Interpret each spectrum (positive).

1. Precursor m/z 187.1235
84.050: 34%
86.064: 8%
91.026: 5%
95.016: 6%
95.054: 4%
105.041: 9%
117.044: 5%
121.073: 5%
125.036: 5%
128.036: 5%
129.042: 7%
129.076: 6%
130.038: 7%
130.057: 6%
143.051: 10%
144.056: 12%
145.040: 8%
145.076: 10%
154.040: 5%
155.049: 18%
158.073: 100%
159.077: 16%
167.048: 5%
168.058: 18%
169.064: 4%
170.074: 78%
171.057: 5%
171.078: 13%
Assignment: Mass differences fit C3H6 to 145.076. Small ions: 145.076 C9H9N2+. Retention time: 2.5 min.

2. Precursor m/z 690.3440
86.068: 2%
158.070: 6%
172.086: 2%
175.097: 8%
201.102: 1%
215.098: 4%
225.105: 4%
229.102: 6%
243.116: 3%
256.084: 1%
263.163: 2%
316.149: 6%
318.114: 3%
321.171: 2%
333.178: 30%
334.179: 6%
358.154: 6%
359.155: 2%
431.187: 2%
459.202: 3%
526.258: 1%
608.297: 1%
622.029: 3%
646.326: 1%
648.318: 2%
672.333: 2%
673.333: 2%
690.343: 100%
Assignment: Small ions: 172.086 C10H10N3+. Tentative formulas, best first: C27H48N9O12+ (score 0.09, explains 83%). Retention time: 2.2 min.

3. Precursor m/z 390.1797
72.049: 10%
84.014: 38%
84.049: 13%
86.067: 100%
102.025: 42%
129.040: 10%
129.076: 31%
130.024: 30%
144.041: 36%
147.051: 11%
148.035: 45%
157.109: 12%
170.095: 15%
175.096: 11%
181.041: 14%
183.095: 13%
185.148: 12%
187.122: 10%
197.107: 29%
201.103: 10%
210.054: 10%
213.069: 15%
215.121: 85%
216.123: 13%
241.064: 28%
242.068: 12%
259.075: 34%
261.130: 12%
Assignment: Unknown. Retention time: 0.6 min.

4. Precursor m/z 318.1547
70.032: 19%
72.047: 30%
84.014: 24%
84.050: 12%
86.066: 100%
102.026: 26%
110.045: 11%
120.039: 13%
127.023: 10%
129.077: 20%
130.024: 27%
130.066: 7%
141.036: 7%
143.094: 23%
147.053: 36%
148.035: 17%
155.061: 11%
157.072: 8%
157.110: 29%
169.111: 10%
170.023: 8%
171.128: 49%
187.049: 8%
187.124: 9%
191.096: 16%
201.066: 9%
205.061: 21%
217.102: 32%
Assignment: Small ions: 130.066 C9H8N+. Retention time: 0.5 min.

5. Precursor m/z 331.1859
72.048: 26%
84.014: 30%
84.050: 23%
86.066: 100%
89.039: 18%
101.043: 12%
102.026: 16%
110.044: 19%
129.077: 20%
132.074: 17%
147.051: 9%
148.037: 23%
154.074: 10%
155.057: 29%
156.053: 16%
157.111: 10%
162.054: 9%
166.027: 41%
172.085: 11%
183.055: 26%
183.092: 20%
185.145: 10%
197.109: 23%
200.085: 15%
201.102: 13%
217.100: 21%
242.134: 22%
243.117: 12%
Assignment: Small ions: 89.039 C7H5+. Retention time: 0.9 min.

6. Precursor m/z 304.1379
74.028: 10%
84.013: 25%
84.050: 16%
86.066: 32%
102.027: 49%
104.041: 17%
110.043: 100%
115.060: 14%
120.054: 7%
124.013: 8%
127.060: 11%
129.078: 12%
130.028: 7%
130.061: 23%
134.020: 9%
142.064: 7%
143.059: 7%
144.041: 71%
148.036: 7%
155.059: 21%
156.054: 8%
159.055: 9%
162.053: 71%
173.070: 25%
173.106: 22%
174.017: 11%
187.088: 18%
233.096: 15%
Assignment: No confident match or formula. Retention time: 0.5 min.

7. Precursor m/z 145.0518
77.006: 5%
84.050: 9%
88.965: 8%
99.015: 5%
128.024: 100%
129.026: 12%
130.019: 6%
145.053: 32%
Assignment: Mass differences fit NH3 to 128.024. Tentative formulas, best first: C7H5N4+ (score 0.81, explains 38%). Retention time: 0.2 min.

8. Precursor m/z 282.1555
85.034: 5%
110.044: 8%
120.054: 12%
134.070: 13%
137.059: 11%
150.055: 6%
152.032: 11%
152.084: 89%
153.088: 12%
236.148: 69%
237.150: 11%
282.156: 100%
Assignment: Tentative formulas, best first: C11H24NO7+ (score 0.61, explains 47%). If right, neutral C11H23NO7, [M+H]+. Under C11H24NO7+: fragment formulas: 236.148 C10H22NO5+, 150.055 C8H8NO2+, 110.044 C2H8NO4+. Retention time: 0.6 min.

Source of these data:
Species named by the depositors: Several mushrooms species
Instrument: impact HD
Extract: methanol
Material: mushroom fruiting body tissue
Setting: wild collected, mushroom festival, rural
Data set: Mount Pisgah Mushrooms 2019 Samples
Accession: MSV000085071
